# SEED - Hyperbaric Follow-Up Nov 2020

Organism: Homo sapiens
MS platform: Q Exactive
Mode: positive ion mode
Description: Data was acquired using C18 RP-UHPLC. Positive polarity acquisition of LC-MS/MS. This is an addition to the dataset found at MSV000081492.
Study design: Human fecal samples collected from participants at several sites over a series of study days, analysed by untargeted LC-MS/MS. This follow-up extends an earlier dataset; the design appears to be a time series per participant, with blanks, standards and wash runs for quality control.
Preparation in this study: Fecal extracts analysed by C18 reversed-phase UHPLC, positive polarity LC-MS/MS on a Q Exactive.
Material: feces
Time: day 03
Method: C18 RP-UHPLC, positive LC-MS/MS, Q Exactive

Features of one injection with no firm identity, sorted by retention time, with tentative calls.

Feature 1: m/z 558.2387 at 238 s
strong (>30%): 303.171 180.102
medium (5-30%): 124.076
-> Low-mass fragments fit 124.076 C7H10NO+. Candidate ion formulas, none certain: C35H32N3O4+ 0.29.

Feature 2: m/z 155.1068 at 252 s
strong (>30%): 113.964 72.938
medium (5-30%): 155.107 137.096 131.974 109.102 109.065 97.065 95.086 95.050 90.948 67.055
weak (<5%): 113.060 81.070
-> C9H15O2+; most likely C9H14O2 as [M+H]+. No structure assigned. Some main peaks are unassigned, so the spectrum may be mixed.

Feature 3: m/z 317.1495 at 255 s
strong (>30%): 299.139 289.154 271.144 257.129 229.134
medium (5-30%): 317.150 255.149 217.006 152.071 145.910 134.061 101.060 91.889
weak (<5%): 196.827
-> C17H21N2O4+; most likely C17H20N2O4 as [M+H]+. No structure assigned. Likely class: Tetrapyrroles and derivatives.
Peak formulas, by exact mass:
m/z 101.060 C5H9O2+
m/z 134.061 C8H8NO+
m/z 152.071 C8H10NO2+
m/z 229.134 C14H17N2O+
m/z 255.149 C16H19N2O+
m/z 257.129 C15H17N2O2+
m/z 289.154 C16H21N2O3+
m/z 299.139 C17H19N2O3+
m/z 317.150 precursor
Possible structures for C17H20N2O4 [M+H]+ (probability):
11% CCC1=C(C)C(=O)NC1=Cc1[nH]c(C=O)c(CCC(=O)O)c1C (in silico)
5% CCC1=C(C)C(=Cc2[nH]c(C=O)c(CCC(=O)O)c2C)NC1=O (in silico)
84% not listed

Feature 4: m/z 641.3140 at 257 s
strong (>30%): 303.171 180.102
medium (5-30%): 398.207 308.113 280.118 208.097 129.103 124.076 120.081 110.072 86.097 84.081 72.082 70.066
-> Low-mass fragments fit 129.103 C6H13N2O+, 124.076 C7H10NO+, 120.081 C8H10N+, 110.072 C5H8N3+, 86.097 C5H12N+. Possible markers: 120.081 (phenylalanine immonium).

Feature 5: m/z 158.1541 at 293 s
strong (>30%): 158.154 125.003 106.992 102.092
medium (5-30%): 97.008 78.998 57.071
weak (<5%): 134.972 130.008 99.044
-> C9H20NO+; most likely C9H19NO as [M+H]+. No structure assigned.

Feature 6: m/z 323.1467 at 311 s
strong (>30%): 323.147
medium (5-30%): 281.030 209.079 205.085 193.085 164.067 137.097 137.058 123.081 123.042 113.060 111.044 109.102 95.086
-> Tentative composition C15H24NaO6+.
Peak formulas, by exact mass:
m/z 95.086 C7H11+
m/z 109.102 C8H13+
m/z 111.044 C6H7O2+
m/z 113.060 C6H9O2+
m/z 123.042 C5H8NaO2+
m/z 123.081 C8H11O+
m/z 137.058 C6H10NaO2+
m/z 137.097 C9H13O+
m/z 193.085 C9H14NaO3+
m/z 205.085 C10H14NaO3+
m/z 209.079 C9H14NaO4+
m/z 323.147 precursor

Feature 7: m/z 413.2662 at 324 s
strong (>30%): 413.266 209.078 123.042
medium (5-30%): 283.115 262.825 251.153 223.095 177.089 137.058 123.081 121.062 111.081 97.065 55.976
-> Tentative composition C24H38NaO4+.
Peak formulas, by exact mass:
m/z 97.065 C6H9O+
m/z 111.081 C7H11O+
m/z 121.062 C6H10NaO+
m/z 123.042 C5H8NaO2+
m/z 123.081 C8H11O+
m/z 137.058 C6H10NaO2+
m/z 177.089 C9H14NaO2+
m/z 209.078 C9H14NaO4+
m/z 223.095 C10H16NaO4+
m/z 413.266 precursor

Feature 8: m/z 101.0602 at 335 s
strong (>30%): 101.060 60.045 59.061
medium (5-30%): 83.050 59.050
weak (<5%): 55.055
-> Neutral losses: C2H2O to 59.050. Low-mass fragments fit 83.050 C5H7O+.

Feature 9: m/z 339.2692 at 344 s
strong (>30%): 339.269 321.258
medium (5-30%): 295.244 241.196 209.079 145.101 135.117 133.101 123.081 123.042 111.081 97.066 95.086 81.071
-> Tentative composition C24H35O+. This scan alone may not settle the call.
Peak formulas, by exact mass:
m/z 81.071 C6H9+
m/z 95.086 C7H11+
m/z 97.066 C6H9O+
m/z 111.081 C7H11O+
m/z 123.081 C8H11O+
m/z 133.101 C10H13+
m/z 135.117 C10H15+
m/z 145.101 C11H13+
m/z 241.196 C18H25+
m/z 295.244 C22H31+
m/z 321.258 C24H33+
m/z 339.269 precursor
Possible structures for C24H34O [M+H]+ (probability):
12% CC12CCC3C(CCC4CC(=C5C=CC=C5)CCC43C)C1CCC2O
8% C=CCC12CCC(C=C)CC1=CCC1C3CCCC(=O)C3(C)CCC12
3% C=C1CC2(CC)C(CCC23OCCC3=C)C2CCC3=CCCCC3C12
77% not listed

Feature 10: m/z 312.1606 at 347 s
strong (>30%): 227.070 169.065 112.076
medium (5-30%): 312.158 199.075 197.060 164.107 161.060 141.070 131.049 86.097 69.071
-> [M+H]+ of C19H21NO3, probably Piperettine, O=C(C=CC=CC=Cc1ccc2c(c1)OCO2)N1CCCCC1. Likely class: Benzodioxoles.
Peak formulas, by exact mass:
m/z 69.071 C5H9+
m/z 86.097 C5H12N+ (*N1CCCCC1)
m/z 112.076 C6H10NO+ (*C(=O)N1CCCCC1)
m/z 131.049 C9H7O+
m/z 141.070 C11H9+
m/z 161.060 C10H9O2+
m/z 164.107 C10H14NO+ (*C=CC=CC(=O)N1CCCCC1)
m/z 169.065 C12H9O+
m/z 197.060 C13H9O2+
m/z 199.075 C13H11O2+ (*C=CC=CC=Cc1ccc2c(c1)OCO2)
m/z 227.070 C14H11O3+ (*C(=O)C=CC=CC=Cc1ccc2c(c1)OCO2)
m/z 312.158 precursor
Possible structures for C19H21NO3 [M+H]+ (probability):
72% Piperettine, O=C(C=CC=CC=Cc1ccc2c(c1)OCO2)N1CCCCC1
28% not listed

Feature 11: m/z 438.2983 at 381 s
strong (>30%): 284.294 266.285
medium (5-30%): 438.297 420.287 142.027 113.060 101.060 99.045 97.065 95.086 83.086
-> Probably LPE O-16:1, C21H44NO6P, as [M+H]+.
Peak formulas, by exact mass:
m/z 83.086 C6H11+
m/z 95.086 C7H11+
m/z 97.065 C6H9O+
m/z 99.045 C5H7O2+
m/z 101.060 C5H9O2+
m/z 113.060 C6H9O2+
m/z 142.027 C2H9NO4P+
m/z 266.285 C18H36N+
m/z 420.287 C21H43NO5P+
m/z 438.297 precursor

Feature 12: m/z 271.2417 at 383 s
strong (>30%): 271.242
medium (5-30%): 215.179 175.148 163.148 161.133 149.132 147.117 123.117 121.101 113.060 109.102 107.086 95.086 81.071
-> The ion is C20H31+.
Peak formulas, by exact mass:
m/z 81.071 C6H9+
m/z 95.086 C7H11+
m/z 107.086 C8H11+
m/z 109.102 C8H13+
m/z 121.101 C9H13+
m/z 123.117 C9H15+
m/z 147.117 C11H15+
m/z 149.132 C11H17+
m/z 161.133 C12H17+
m/z 163.148 C12H19+
m/z 175.148 C13H19+
m/z 215.179 C16H23+
m/z 271.242 precursor

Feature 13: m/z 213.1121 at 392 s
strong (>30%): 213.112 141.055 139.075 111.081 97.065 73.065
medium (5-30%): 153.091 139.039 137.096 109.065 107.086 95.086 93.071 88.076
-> Tentative composition C11H17O4+.
Peak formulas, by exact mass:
m/z 73.065 C4H9O+
m/z 93.071 C7H9+
m/z 95.086 C7H11+
m/z 97.065 C6H9O+
m/z 107.086 C8H11+
m/z 109.065 C7H9O+
m/z 111.081 C7H11O+
m/z 137.096 C9H13O+
m/z 139.039 C7H7O3+
m/z 139.075 C8H11O2+
m/z 141.055 C7H9O3+
m/z 153.091 C9H13O2+
m/z 213.112 precursor

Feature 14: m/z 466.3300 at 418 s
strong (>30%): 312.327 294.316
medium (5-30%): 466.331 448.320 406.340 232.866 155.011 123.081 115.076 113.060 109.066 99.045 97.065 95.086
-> Probably LPE O-18:1, C23H48NO6P, as [M+H]+.
Peak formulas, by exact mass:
m/z 95.086 C7H11+
m/z 97.065 C6H9O+
m/z 99.045 C5H7O2+
m/z 109.066 C7H9O+
m/z 113.060 C6H9O2+
m/z 115.076 C6H11O2+
m/z 123.081 C8H11O+
m/z 155.011 C3H8O5P+
m/z 294.316 C20H40N+
m/z 312.327 C20H42NO+
m/z 448.320 C23H47NO5P+
m/z 466.331 precursor

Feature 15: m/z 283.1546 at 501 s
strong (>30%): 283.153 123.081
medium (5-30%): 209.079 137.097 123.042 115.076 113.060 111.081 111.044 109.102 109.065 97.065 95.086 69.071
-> C15H23O5+; most likely C15H22O5 as [M+H]+. No structure assigned.
Peak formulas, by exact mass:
m/z 69.071 C5H9+
m/z 95.086 C7H11+
m/z 97.065 C6H9O+
m/z 109.065 C7H9O+
m/z 109.102 C8H13+
m/z 111.044 C6H7O2+
m/z 111.081 C7H11O+
m/z 113.060 C6H9O2+
m/z 115.076 C6H11O2+
m/z 123.081 C8H11O+
m/z 137.097 C9H13O+
m/z 283.153 precursor
Possible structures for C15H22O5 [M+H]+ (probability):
34% artemisinin, CC1CCC2C(C)C(=O)OC3OC4(C)CCC1C32OO4
9% CC(C=CC1(O)C2(C)COC1(C)CC(O)C2)=CC(=O)O
5% CC1CCC23OOC(C)(O2)C2OC3(C1)C(C)C(=O)C2C
52% not listed

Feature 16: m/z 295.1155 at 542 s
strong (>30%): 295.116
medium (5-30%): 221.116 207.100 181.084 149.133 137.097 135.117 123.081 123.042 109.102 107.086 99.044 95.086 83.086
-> Tentative composition C13H20NaO6+.
Peak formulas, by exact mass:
m/z 83.086 C6H11+
m/z 95.086 C7H11+
m/z 99.044 C5H7O2+
m/z 107.086 C8H11+
m/z 109.102 C8H13+
m/z 123.042 C5H8NaO2+
m/z 123.081 C8H11O+
m/z 135.117 C10H15+
m/z 137.097 C9H13O+
m/z 149.133 C11H17+
m/z 181.084 C8H14NaO3+
m/z 207.100 C10H16NaO3+
m/z 295.116 precursor

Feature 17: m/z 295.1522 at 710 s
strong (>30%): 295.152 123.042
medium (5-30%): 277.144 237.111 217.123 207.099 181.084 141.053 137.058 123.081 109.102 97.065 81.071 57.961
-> Tentative composition C14H24NaO5+.
Peak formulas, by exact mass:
m/z 81.071 C6H9+
m/z 97.065 C6H9O+
m/z 109.102 C8H13+
m/z 123.042 C5H8NaO2+
m/z 123.081 C8H11O+
m/z 137.058 C6H10NaO2+
m/z 141.053 C5H10NaO3+
m/z 181.084 C8H14NaO3+
m/z 207.099 C10H16NaO3+
m/z 217.123 C14H17O2+
m/z 237.111 C11H18NaO4+
m/z 295.152 precursor

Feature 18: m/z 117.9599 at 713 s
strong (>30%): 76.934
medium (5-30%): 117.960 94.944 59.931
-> Reads as inorganic or metal-containing ion.

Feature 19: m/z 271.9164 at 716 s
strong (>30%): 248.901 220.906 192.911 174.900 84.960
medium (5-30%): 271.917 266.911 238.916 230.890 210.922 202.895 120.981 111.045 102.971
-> Reads as inorganic or metal-containing ion.
